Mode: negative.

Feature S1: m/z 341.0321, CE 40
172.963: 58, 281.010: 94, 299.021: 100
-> Tentative composition C15H9ClF3N2O2-. (p = 0.68). It comes off at 275 s.
Assigned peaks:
172.963 = C4HClF3O2-
281.010 = C13H5ClF3N2- (loss of C2H4O2)
299.021 = C13H7ClF3N2O- (loss of C2H2O)

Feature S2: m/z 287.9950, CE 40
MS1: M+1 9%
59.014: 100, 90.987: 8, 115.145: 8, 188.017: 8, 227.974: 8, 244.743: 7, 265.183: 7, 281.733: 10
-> Candidate ion formulas, none certain: C8H8N3O5P2- (44% of fragment height). It comes off at 276 s.

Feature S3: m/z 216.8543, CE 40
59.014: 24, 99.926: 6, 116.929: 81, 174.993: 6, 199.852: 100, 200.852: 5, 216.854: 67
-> Reads as inorganic or metal-containing ion. (p = 0.80). It comes off at 277 s.

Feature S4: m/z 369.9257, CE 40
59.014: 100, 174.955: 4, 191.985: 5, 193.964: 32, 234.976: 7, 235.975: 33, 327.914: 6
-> Reads as inorganic or metal-containing ion. (p = 0.80). It comes off at 277 s.

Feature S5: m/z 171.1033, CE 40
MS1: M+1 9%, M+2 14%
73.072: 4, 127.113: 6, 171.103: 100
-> Composition C9H15O3-; not identified further. This scan alone may not settle the call. (p = 0.95). It comes off at 278 s.
Assigned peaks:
127.113 = C8H15O- (loss of CO2)
171.103 = C9H15O3- precursor

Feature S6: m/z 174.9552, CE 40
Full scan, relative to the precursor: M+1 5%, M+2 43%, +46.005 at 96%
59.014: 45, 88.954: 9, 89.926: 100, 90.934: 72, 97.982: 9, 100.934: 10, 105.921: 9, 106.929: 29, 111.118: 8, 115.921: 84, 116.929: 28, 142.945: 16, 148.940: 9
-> Reads as inorganic or metal-containing ion. (p = 0.80). It comes off at 278 s.

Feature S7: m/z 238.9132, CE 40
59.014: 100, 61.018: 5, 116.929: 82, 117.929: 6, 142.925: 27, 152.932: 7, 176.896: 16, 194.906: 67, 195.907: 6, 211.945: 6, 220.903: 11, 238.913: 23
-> Reads as inorganic or metal-containing ion. (p = 0.80). It comes off at 278 s.

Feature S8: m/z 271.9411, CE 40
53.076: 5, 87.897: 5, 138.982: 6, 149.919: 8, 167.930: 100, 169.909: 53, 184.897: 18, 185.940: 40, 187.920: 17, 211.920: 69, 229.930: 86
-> Reads as inorganic or metal-containing ion. (p = 0.80). It comes off at 280 s.

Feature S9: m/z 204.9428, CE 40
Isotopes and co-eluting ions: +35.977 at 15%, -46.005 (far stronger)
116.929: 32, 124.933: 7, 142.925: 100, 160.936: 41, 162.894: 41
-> Reads as inorganic or metal-containing ion. (p = 0.80). It comes off at 280 s.

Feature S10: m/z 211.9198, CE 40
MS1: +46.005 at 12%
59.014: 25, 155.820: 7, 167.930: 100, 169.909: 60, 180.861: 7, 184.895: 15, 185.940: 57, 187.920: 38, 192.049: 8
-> Reads as inorganic or metal-containing ion. (p = 0.80). It comes off at 280 s.

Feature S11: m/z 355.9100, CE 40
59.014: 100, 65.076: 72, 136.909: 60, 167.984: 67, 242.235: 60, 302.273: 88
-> Reads as inorganic or metal-containing ion. This scan alone may not settle the call. (p = 0.78). It comes off at 281 s.

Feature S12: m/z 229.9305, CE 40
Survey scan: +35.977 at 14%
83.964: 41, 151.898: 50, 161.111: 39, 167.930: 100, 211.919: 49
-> Reads as inorganic or metal-containing ion. (p = 0.65). It comes off at 282 s.

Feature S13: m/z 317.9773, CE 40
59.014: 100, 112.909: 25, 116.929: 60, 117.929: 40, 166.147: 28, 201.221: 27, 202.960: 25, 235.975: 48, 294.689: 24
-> Reads as inorganic or metal-containing ion. (p = 0.80). It comes off at 282 s.

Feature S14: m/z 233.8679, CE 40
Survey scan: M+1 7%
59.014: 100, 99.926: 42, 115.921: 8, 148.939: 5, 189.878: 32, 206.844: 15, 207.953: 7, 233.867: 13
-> Reads as inorganic or metal-containing ion. (p = 0.80). It comes off at 282 s.

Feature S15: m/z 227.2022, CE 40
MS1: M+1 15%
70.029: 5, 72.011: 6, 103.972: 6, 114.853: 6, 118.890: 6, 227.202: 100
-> Composition C14H27O2-; not identified further. It comes off at 283 s.

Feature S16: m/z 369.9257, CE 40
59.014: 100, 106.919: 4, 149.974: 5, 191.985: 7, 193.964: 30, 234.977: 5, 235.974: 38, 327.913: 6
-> Reads as inorganic or metal-containing ion. (p = 0.80). It comes off at 288 s.

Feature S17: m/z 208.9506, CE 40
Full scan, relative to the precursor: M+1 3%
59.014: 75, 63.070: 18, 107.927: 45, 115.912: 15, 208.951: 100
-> Reads as inorganic or metal-containing ion. This scan alone may not settle the call. (p = 0.78). It comes off at 288 s.

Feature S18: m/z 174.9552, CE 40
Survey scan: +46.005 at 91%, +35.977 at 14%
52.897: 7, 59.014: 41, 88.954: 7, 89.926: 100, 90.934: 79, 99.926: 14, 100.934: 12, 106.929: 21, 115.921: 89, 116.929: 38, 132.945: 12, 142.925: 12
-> Reads as inorganic or metal-containing ion. (p = 0.80). It comes off at 289 s.

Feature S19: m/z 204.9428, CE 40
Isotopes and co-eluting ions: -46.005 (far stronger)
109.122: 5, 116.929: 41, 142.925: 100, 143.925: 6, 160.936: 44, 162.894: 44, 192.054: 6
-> Reads as inorganic or metal-containing ion. (p = 0.80). It comes off at 290 s.

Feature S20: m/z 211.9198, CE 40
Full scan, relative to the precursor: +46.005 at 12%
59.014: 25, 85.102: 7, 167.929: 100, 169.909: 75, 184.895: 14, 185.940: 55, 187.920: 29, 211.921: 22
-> Reads as inorganic or metal-containing ion. (p = 0.80). It comes off at 290 s.

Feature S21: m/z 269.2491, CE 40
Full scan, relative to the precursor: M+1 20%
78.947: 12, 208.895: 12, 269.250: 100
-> Tentative composition C17H33O2-. This scan alone may not settle the call. It comes off at 292 s.

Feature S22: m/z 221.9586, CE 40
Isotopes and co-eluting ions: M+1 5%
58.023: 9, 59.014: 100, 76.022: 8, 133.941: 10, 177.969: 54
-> Losses from the precursor: CO2 to 177.969. It comes off at 292 s.

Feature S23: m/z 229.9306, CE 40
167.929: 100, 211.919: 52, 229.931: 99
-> Reads as inorganic or metal-containing ion. This scan alone may not settle the call. (p = 0.78). It comes off at 293 s.

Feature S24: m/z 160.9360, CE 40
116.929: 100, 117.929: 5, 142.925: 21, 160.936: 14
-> Reads as inorganic or metal-containing ion. (p = 0.80). It comes off at 293 s.

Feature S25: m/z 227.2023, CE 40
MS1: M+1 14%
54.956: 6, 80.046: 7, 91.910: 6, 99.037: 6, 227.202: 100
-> Composition C14H27O2-; not identified further. It comes off at 293 s.

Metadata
Organism or sample type: Mus musculus
MS platform: Thermo Q Exactive HF hybrid Orbitrap
This injection: genotype: FMR1 knockout; material: anterior cingulate cortex; treatment: KO; sample source: Anterior Cingulate Cortex
Data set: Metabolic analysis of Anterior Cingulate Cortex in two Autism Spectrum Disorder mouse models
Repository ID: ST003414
